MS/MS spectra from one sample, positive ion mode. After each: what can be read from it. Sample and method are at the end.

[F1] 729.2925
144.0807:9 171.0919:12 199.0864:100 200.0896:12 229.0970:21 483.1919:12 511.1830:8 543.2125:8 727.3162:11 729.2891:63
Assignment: By mass alone: 171.0919 C11H11N2+, 144.0807 C10H10N+. No confident formula. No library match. It comes off at 2192 s.

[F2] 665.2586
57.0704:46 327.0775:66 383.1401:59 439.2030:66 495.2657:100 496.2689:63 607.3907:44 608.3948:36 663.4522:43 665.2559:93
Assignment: By mass alone: 57.0704 C4H9+. No confident formula. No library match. It comes off at 2192 s.

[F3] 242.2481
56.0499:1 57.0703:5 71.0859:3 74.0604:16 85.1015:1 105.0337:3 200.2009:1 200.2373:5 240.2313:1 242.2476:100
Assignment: Neutral losses: C2H2O to 200.2373. Fragments: 200.2373 C13H30N+, 85.1015 C6H13+, 74.0604 C3H8NO+, 71.0859 C5H11+, 57.0703 C4H9+, 56.0499 C3H6N+. Likely formula C15H31NO ([M+H]+, ion C15H32NO+). It comes off at 2193 s.
Possible structures for C15H31NO [M+H]+ (probability): 24% N-dodecyl-N-methylacetamide, CCCCCCCCCCCCN(C)C(C)=O | 8% N-tridecylacetamide, CCCCCCCCCCCCCNC(C)=O | 68% other

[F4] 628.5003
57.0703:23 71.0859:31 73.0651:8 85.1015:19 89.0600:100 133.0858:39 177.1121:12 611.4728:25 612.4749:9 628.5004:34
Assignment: Neutral losses: NH3 to 611.4728. Assigned ions: 133.0858 C6H13O3+, 89.0600 C4H9O2+, 71.0859 C5H11+. Likely formula C32H66O10 ([M+NH4]+, ion C32H70NO10+). Class: Organooxygen compounds. It comes off at 2194 s.
Possible structures for C32H66O10 [M+NH4]+ (probability): 30% CCCCCCCCCCCCCCOCCOCCOCCOCCOCCOCCOCCOCCOCCO | 70% other

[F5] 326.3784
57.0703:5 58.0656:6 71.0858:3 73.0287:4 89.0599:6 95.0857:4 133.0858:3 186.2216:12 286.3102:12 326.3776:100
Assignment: Main product ions: 186.2216 C12H28N+, 58.0656 C3H8N+. Tentative composition C22H48N+. It comes off at 2194 s.

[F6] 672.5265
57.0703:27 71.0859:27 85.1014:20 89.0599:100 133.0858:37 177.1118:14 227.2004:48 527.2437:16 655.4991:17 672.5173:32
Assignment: Neutral losses: NH3 to 655.4991. Fragments: 227.2004 C14H27O2+, 133.0858 C6H13O3+, 89.0599 C4H9O2+, 71.0859 C5H11+. [M+NH4]+ of C34H70O11; a weak lead is CCCCCCCCCCCCCCOCCOCCOCCOCCOCCOCCOCCOCCOCCOCCO or something close to it. Class: Organooxygen compounds. It comes off at 2195 s.
Possible structures for C34H70O11 [M+NH4]+ (probability): 38% CCCCCCCCCCCCCCOCCOCCOCCOCCOCCOCCOCCOCCOCCOCCO | 7% CCCCCCCCOCCOCCOCCOCCOCCOCCOCCOCCOCCOCCOCCCCCC | 6% CCCCCCCCCCCCCOCCOCCOCCOCCOCCOCCOCCOCCOCCOCCCO | 6% CCCCCCCOCCOCCOCCOCCOCCOCCOCCOCCOCCOCCOCCCCCCC | 43% other

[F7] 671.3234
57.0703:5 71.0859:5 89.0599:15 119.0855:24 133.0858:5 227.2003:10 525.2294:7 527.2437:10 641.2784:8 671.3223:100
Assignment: By mass alone: 119.0855 C9H11+, 89.0599 C4H9O2+, 71.0859 C5H11+, 57.0703 C4H9+. Commonly read as 89.0599 (polyethylene glycol unit), though other structures fit. Tentative formulas, best first: C28H51N2O16+, score 0.13. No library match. It comes off at 2196 s.

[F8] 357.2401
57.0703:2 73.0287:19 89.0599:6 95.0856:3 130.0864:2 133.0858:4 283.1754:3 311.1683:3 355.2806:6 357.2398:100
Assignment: [M+K]+ of C18H38O4; probably Triethylene Glycol Monododecyl Ether, CCCCCCCCCCCCOCCOCCOCCO or a near isomer. Class: Organooxygen compounds. This ion alone may not settle the call. It comes off at 2197 s.

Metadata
Species: Mitragyna speciosa
MS platform: Q Exactive Plus
Material: leaf
Strain: red vein
Method: positive mode, Q Exactive Plus
Study: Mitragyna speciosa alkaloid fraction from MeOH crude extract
